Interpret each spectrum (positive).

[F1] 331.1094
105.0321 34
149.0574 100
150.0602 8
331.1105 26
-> Formula candidates: C17H16FN2O4+, score 0.82. Top candidate: [M+H]+ of C17H15FN2O4. If C17H16FN2O4+: fragments: 149.0574 C4H9N2O4+, 105.0321 C7H5O+. RT 4.8 min.

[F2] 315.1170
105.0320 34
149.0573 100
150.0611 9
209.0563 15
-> Formula candidates: C13H19N2O7+, score 0.35. RT 4.9 min.

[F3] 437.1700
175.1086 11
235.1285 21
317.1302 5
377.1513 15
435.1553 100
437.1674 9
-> Losses from the precursor: C2H4O2 to 377.1513. Formula candidates: C24H25N2O6+, score 0.14. RT 4.8 min.

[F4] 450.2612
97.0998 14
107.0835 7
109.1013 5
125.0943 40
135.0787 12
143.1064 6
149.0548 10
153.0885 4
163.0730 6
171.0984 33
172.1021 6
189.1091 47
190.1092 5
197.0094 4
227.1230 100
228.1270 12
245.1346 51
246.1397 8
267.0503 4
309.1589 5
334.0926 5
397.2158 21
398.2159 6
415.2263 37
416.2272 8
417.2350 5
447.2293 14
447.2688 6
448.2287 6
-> Losses from the precursor: H2O + NH3 to 415.2263. By mass alone: 97.0998 C7H13+. RT 4.9 min.

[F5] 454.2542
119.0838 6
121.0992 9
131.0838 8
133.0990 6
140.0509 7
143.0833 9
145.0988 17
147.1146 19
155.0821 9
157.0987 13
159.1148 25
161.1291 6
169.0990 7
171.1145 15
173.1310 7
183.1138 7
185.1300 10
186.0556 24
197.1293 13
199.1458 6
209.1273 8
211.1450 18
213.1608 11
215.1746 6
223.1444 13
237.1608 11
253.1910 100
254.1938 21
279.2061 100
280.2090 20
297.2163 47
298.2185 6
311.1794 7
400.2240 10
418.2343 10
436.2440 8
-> Losses from the precursor: 2 H2O to 418.2343, 3 H2O to 400.2240. RT 4.6 min.

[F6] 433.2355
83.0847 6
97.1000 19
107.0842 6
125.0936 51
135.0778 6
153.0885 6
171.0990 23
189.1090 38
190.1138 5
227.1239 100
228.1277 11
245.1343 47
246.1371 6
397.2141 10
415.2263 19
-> Losses from the precursor: H2O to 415.2263, 2 H2O to 397.2141. By mass alone: 97.1000 C7H13+, 83.0847 C6H11+. RT 4.9 min.

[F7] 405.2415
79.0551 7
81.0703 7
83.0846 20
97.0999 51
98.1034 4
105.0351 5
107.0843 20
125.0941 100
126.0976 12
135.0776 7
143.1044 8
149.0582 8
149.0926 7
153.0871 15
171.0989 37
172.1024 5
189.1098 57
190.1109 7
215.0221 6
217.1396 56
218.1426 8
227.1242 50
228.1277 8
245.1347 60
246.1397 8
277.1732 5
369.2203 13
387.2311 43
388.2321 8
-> Losses from the precursor: H2O to 387.2311, 2 H2O to 369.2203. By mass alone: 97.0999 C7H13+, 83.0846 C6H11+, 81.0703 C6H9+, 79.0551 C6H7+. RT 4.7 min.

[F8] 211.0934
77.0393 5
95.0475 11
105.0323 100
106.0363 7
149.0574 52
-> [M+H]+ of C11H14O4, probably 2-(2-Hydroxyethoxy)ethyl benzoate, O=C(OCCOCCO)c1ccccc1. Class: Benzene and substituted derivatives. Estimated probability 0.75. RT 4.7 min.
Candidates for C11H14O4 [M+H]+, with the chance of each: 2-(2-Hydroxyethoxy)ethyl benzoate, O=C(OCCOCCO)c1ccccc1, p=0.75; something else, p=0.25
Peak formulas, by exact mass: m/z 77.0393 C6H5+ phenyl; m/z 95.0475 C6H7O+; m/z 105.0323 C7H5O+ benzoyl

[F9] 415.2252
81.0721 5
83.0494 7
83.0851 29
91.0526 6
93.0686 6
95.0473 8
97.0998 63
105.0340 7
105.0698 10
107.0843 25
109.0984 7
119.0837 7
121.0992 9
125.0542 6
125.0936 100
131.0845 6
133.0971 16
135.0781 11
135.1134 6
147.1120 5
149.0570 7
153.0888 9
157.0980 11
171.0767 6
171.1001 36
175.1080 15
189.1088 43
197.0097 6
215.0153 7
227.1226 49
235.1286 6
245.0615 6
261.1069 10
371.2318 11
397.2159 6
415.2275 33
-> By mass alone: 97.0998 C7H13+, 83.0851 C6H11+. RT 4.9 min.

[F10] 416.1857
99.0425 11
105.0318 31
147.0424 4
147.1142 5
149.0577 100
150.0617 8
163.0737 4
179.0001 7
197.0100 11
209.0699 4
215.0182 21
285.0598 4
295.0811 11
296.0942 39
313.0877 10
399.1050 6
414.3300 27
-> Best ion formula, uncertain: C19H30NO9+. Estimated probability 0.73. RT 4.5 min.
Peak formulas, by exact mass: m/z 99.0425 C5H7O2+; m/z 105.0318 C7H5O+; m/z 147.0424 C9H7O2+; m/z 149.0577 C9H9O2+; m/z 163.0737 C10H11O2+; m/z 215.0182 C8H7O7+; m/z 285.0598 C12H13O8+; m/z 296.0942 C10H18NO9+; m/z 313.0877 C14H17O8+

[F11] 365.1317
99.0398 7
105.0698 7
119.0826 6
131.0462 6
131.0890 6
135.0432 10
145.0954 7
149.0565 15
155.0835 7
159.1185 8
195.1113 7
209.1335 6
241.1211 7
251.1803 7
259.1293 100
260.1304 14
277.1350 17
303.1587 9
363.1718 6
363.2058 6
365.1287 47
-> Best ion formula, uncertain: C20H22NaO5+. This scan alone may not settle the call. RT 4.4 min.

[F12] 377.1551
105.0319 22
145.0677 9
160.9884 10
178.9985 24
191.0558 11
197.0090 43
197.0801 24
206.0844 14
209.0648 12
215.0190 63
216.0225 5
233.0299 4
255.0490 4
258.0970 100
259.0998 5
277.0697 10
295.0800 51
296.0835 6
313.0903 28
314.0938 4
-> Formula candidates: C16H29N2O4S2+, score 0.13. RT 4.6 min.

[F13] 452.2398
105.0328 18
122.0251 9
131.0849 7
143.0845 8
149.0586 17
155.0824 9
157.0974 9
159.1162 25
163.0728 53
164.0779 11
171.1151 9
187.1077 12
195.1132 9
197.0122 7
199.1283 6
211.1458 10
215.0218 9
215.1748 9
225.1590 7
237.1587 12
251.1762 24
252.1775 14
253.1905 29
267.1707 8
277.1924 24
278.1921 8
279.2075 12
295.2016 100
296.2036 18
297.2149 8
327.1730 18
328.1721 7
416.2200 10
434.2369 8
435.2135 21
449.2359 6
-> Best ion formula, uncertain: C24H38NO5S+. This scan alone may not settle the call. RT 4.5 min.

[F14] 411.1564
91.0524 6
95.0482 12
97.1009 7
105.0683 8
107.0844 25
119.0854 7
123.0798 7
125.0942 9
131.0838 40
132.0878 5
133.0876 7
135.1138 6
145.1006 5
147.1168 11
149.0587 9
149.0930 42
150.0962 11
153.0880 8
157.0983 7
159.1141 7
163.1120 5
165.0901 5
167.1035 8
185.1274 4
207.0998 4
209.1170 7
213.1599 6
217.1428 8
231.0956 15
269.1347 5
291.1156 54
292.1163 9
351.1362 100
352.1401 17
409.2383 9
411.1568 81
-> Likely formula C18H28O9 ([M+Na]+, ion C18H28NaO9+). RT 4.4 min.

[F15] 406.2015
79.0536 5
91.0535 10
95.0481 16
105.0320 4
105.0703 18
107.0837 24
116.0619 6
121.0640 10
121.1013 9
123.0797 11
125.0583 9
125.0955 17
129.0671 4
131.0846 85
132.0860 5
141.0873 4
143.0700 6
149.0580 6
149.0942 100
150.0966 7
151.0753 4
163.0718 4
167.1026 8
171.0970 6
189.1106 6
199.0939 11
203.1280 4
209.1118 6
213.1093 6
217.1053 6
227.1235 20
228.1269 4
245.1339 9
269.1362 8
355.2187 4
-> Best ion formula, uncertain: C18H32NO9+. This scan alone may not settle the call. Estimated probability 0.69. RT 4.4 min.
Peak formulas, by exact mass: m/z 79.0536 C6H7+; m/z 91.0535 C7H7+; m/z 95.0481 C6H7O+; m/z 105.0320 C7H5O+; m/z 105.0703 C8H9+; m/z 107.0837 C8H11+; m/z 121.0640 C8H9O+; m/z 121.1013 C9H13+; m/z 123.0797 C8H11O+; m/z 125.0583 C7H9O2+; m/z 125.0955 C8H13O+; m/z 131.0846 C10H11+; m/z 143.0700 C7H11O3+; m/z 149.0580 C9H9O2+; m/z 149.0942 C10H13O+; m/z 151.0753 C9H11O2+; m/z 189.1106 C9H17O4+; m/z 199.0939 C10H15O4+; m/z 203.1280 C10H19O4+; m/z 213.1093 C11H17O4+; m/z 217.1053 C10H17O5+; m/z 269.1362 C14H21O5+

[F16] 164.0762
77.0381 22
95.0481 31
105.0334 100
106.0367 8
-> The ion is C10H11O2+. What was isolated is the M+1 isotope of that ion. Estimated probability 0.90. RT 4.5 min.

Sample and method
Organism or sample type: Homo sapiens
Instrument: maXis
Preparation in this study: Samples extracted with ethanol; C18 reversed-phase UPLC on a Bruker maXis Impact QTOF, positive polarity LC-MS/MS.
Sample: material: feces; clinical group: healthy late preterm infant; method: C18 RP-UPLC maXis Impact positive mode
